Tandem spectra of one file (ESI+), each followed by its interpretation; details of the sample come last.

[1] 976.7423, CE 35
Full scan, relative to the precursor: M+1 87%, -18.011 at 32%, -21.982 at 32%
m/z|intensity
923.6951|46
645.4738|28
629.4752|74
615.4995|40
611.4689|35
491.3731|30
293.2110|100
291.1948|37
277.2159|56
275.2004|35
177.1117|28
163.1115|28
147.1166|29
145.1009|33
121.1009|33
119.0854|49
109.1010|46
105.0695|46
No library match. Formula: undetermined. Low-mass fragments fit 163.1115 C11H15O+, 147.1166 C11H15+, 145.1009 C11H13+, 119.0854 C9H11+, 109.1010 C8H13+, 105.0695 C8H9+. Retention time: 277 s.

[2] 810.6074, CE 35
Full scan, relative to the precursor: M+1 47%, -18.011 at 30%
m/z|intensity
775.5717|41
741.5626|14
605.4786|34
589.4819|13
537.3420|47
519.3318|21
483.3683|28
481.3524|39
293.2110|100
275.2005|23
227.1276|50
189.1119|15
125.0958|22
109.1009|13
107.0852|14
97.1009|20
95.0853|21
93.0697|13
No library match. Formula: undetermined. Losses from the precursor: H2O + NH3 to 775.5717. Low-mass fragments fit 125.0958 C8H13O+, 109.1009 C8H13+, 107.0852 C8H11+, 97.1009 C7H13+, 95.0853 C7H11+, 93.0697 C7H9+. Retention time: 277 s.

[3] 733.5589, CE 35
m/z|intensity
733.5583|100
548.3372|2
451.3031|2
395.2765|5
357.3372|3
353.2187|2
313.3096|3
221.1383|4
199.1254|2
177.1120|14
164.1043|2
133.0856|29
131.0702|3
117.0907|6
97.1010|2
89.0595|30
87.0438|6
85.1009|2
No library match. Formula: undetermined. Low-mass fragments fit 131.0702 C6H11O3+, 117.0907 C6H13O2+, 97.1010 C7H13+, 89.0595 C4H9O2+, 87.0438 C4H7O2+, 85.1009 C6H13+. The spectrum may be mixed. Retention time: 277 s.

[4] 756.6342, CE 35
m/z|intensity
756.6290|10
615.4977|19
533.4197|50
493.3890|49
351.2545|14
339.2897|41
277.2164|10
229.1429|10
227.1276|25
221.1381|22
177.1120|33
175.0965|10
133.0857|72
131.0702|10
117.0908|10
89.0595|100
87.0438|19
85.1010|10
Best ion formula, uncertain: C44H86NO8+. A better scan would help confirm this. Confidence 0.78. The spectrum may be mixed. Retention time: 277 s.
Fragment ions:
756.6290 C44H86NO8+ precursor
351.2545 C24H33NO+•
339.2897 C21H39O3+
277.2164 C18H29O2+
229.1429 C12H21O4+
227.1276 C12H19O4+
175.0965 C8H15O4+
131.0702 C6H11O3+
117.0908 C6H13O2+
87.0438 C4H7O2+
85.1010 C6H13+

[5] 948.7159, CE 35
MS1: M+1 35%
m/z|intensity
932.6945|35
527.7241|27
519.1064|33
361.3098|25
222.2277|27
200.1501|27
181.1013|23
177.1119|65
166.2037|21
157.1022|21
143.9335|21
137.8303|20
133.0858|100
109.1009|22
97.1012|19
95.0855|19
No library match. Formula: undetermined. Low-mass fragments fit 109.1009 C8H13+, 97.1012 C7H13+, 95.0855 C7H11+. Retention time: 277 s.

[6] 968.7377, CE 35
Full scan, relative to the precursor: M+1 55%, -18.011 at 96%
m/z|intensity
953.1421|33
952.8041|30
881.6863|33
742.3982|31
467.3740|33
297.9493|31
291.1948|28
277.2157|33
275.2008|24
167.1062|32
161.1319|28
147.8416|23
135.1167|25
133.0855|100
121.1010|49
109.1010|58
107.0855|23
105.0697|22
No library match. Formula: undetermined. Low-mass fragments fit 161.1319 C12H17+, 109.1010 C8H13+, 107.0855 C8H11+, 105.0697 C8H9+. Retention time: 278 s.

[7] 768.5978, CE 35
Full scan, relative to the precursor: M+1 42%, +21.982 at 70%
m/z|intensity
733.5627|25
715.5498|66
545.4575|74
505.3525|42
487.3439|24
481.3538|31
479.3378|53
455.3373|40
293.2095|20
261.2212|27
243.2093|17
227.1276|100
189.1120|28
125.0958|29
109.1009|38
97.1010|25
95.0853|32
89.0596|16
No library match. Formula: undetermined. Low-mass fragments fit 125.0958 C8H13O+, 109.1009 C8H13+, 97.1010 C7H13+, 95.0853 C7H11+, 89.0596 C4H9O2+. Retention time: 278 s.

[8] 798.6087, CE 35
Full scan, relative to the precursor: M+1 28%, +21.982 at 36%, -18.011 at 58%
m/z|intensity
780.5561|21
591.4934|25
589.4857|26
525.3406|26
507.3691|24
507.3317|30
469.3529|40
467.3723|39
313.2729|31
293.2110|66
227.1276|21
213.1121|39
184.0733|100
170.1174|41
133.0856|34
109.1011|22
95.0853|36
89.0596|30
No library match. Formula: undetermined. Low-mass fragments fit 170.1174 C9H16NO2+, 109.1011 C8H13+, 95.0853 C7H11+, 89.0596 C4H9O2+. Retention time: 278 s.

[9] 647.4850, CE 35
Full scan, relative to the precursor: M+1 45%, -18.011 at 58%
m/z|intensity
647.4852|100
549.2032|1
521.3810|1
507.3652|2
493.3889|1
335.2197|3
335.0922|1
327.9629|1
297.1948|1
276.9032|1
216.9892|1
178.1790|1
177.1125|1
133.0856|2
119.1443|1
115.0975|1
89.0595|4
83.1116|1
Likely formula C37H68O7 ([M+Na]+, ion C37H68NaO7+). A better scan would help confirm this. Confidence 0.75. Retention time: 278 s.
Fragment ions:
647.4852 C37H68NaO7+ precursor
493.3889 C30H53O5+

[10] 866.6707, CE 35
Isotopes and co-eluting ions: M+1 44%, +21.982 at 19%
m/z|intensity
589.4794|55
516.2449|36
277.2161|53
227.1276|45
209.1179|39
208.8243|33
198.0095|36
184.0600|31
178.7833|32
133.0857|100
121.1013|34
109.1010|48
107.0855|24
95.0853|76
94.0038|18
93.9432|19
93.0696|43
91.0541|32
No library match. Formula: undetermined. Low-mass fragments fit 109.1010 C8H13+, 107.0855 C8H11+, 95.0853 C7H11+, 93.0696 C7H9+, 91.0541 C7H7+. Retention time: 278 s.

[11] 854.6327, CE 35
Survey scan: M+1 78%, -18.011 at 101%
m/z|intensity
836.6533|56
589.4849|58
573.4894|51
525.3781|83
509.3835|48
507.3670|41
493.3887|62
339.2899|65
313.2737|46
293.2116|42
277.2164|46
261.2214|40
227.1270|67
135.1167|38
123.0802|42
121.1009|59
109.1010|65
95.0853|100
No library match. Formula: undetermined. Low-mass fragments fit 123.0802 C8H11O+, 109.1010 C8H13+, 95.0853 C7H11+. Retention time: 278 s.

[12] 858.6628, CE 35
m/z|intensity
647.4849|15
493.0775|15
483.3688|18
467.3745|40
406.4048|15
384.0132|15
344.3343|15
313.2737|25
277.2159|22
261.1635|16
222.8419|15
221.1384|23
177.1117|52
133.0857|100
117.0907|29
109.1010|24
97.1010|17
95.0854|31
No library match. Formula: undetermined. Low-mass fragments fit 117.0907 C6H13O2+, 109.1010 C8H13+, 97.1010 C7H13+, 95.0854 C7H11+. The spectrum may be mixed. Retention time: 279 s.

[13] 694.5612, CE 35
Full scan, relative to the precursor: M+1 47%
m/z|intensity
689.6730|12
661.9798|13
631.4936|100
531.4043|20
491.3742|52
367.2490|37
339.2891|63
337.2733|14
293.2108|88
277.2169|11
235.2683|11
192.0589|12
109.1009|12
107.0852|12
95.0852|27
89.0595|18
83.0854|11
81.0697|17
Best ion formula, uncertain: C41H76NO7+. This ion alone may not settle the call. Confidence 0.54. Retention time: 279 s.
Fragment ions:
631.4936 C39H67O6+
491.3742 C30H51O5+
367.2490 C24H33NO2+•
339.2891 C21H39O3+
337.2733 C21H37O3+
293.2108 C18H29O3+
277.2169 C18H29O2+
109.1009 C8H13+
107.0852 C8H11+
95.0852 C7H11+
83.0854 C6H11+
81.0697 C6H9+

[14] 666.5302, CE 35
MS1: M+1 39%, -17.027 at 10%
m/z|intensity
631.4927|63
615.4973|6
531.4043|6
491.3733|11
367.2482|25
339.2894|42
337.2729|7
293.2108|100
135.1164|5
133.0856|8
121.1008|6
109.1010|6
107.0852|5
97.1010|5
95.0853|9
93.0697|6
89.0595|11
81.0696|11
Likely formula C39H68O7 ([M+NH4]+, ion C39H72NO7+). Confidence 0.82. Retention time: 279 s.
Fragment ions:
631.4927 C39H67O6+
491.3733 C30H51O5+
367.2482 C21H35O5+
339.2894 C21H39O3+
337.2729 C21H37O3+
293.2108 C18H29O3+
109.1010 C8H13+
107.0852 C8H11+
97.1010 C7H13+
95.0853 C7H11+
93.0697 C7H9+
81.0696 C6H9+

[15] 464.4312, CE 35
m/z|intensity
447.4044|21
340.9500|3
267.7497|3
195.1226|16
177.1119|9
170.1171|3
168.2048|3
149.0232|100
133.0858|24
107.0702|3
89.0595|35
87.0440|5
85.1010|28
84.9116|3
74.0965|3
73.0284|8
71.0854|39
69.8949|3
Composition C26H58NO5+; not identified further. Class: Organooxygen compounds. A better scan would help confirm this. Confidence 0.96. The spectrum may be mixed. Retention time: 279 s.
Fragment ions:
447.4044 C26H55O5+
195.1226 C8H19O5+
87.0440 C4H7O2+
85.1010 C6H13+
73.0284 C3H5O2+
71.0854 C5H11+

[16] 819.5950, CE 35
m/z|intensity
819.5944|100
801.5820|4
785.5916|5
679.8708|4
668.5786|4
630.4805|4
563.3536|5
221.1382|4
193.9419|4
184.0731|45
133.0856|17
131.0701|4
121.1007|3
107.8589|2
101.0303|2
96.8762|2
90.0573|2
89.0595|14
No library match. Formula: undetermined. Low-mass fragments fit 131.0701 C6H11O3+, 89.0595 C4H9O2+. The spectrum may be mixed. Retention time: 279 s.

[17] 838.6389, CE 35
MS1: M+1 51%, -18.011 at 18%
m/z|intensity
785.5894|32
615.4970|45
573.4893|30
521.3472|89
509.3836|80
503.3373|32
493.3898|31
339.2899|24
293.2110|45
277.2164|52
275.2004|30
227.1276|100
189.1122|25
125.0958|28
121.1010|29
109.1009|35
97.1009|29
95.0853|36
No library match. Formula: undetermined. Low-mass fragments fit 125.0958 C8H13O+, 109.1009 C8H13+, 97.1009 C7H13+, 95.0853 C7H11+. Retention time: 279 s.

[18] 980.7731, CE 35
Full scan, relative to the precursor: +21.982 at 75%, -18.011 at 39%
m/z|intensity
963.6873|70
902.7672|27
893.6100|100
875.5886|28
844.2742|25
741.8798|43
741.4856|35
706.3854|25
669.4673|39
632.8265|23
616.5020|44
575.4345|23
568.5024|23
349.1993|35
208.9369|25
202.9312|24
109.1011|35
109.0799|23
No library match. Formula: undetermined. Low-mass fragments fit 109.1011 C8H13+. Retention time: 280 s.

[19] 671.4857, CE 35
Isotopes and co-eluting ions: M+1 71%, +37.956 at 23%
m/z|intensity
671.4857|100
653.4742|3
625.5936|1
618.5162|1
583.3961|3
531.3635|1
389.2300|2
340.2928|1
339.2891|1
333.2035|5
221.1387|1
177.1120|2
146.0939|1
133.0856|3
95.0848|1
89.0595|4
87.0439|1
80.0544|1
Best ion formula, uncertain: C39H68NaO7+. Retention time: 280 s.
Fragment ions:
671.4857 C39H68NaO7+ precursor
653.4742 C39H66NaO6+
583.3961 C34H56NaO6+
531.3635 C30H52NaO6+
339.2891 C21H39O3+
333.2035 C18H30NaO4+
95.0848 C7H11+
87.0439 C4H7O2+

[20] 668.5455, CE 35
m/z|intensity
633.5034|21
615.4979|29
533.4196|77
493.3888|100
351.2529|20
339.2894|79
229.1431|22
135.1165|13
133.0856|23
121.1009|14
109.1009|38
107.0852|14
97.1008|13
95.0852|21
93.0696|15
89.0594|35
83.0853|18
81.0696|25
Best ion formula, uncertain: C39H74NO7+. The spectrum may be mixed. Retention time: 280 s.
Fragment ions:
615.4979 C39H67O5+
493.3888 C30H53O5+
351.2529 C21H35O4+
339.2894 C21H39O3+
229.1431 C12H21O4+
109.1009 C8H13+
107.0852 C8H11+
97.1008 C7H13+
95.0852 C7H11+
93.0696 C7H9+
83.0853 C6H11+
81.0696 C6H9+

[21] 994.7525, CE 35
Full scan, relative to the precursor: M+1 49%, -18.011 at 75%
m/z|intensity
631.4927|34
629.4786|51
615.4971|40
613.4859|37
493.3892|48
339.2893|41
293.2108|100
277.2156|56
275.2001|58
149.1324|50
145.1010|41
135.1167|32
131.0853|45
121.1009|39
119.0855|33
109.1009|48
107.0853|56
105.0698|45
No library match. Formula: undetermined. Low-mass fragments fit 149.1324 C11H17+, 145.1010 C11H13+, 131.0853 C10H11+, 119.0855 C9H11+, 109.1009 C8H13+, 107.0853 C8H11+, 105.0698 C8H9+. Retention time: 280 s.

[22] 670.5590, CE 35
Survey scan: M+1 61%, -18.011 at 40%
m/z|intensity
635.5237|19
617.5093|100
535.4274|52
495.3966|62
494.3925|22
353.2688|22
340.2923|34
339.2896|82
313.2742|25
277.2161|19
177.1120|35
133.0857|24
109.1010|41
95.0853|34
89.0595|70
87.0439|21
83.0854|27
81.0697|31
Best ion formula, uncertain: C39H76NO7+. A better scan would help confirm this. Confidence 0.87. Retention time: 280 s.
Fragment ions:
635.5237 C39H71O6+
353.2688 C21H37O4+
339.2896 C21H39O3+
313.2742 C19H37O3+
277.2161 C18H29O2+
109.1010 C8H13+
95.0853 C7H11+
87.0439 C4H7O2+
83.0854 C6H11+
81.0697 C6H9+

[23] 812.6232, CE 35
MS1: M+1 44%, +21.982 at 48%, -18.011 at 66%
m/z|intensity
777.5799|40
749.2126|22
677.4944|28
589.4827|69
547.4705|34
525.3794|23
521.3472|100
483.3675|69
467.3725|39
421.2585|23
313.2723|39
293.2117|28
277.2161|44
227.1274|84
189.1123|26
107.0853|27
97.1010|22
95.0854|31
Best ion formula, uncertain: C46H86NO10+. Confidence 0.80. Retention time: 280 s.
Fragment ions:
589.4827 C37H65O5+
547.4705 C35H63O4+
525.3794 C30H53O7+
483.3675 C28H51O6+
467.3725 C28H51O5+
421.2585 C24H37O6+
313.2723 C19H37O3+
293.2117 C18H29O3+
277.2161 C18H29O2+
227.1274 C12H19O4+
189.1123 C9H17O4+
107.0853 C8H11+
97.1010 C7H13+
95.0854 C7H11+

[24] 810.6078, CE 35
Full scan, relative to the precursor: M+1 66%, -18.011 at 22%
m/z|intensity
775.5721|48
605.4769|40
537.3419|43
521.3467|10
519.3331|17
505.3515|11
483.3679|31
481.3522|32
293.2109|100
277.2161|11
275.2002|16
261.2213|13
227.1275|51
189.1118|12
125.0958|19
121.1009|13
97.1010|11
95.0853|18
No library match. Formula: undetermined. Losses from the precursor: H2O + NH3 to 775.5721. Low-mass fragments fit 125.0958 C8H13O+, 97.1010 C7H13+, 95.0853 C7H11+. Retention time: 281 s.

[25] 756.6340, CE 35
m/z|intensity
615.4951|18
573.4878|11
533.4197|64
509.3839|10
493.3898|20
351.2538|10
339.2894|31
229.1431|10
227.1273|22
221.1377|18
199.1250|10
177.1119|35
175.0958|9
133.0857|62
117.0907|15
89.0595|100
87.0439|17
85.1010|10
Best ion formula, uncertain: C44H86NO8+. A better scan would help confirm this. Confidence 0.78. The spectrum may be mixed. Retention time: 281 s.
Fragment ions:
351.2538 C21H35O4+
339.2894 C21H39O3+
229.1431 C12H21O4+
227.1273 C12H19O4+
175.0958 C8H15O4+
117.0907 C6H13O2+
87.0439 C4H7O2+
85.1010 C6H13+

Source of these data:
Organism: Homo sapiens
Mass spectrometer: Obitrap ID-X Tribrid
This injection: time: 872 days post-mortem; decomposition stage: Skeletonised; material: tibial bone; method: reversed-phase C18, positive ESI, lipidomics; clinical group: deceased body donor
Title: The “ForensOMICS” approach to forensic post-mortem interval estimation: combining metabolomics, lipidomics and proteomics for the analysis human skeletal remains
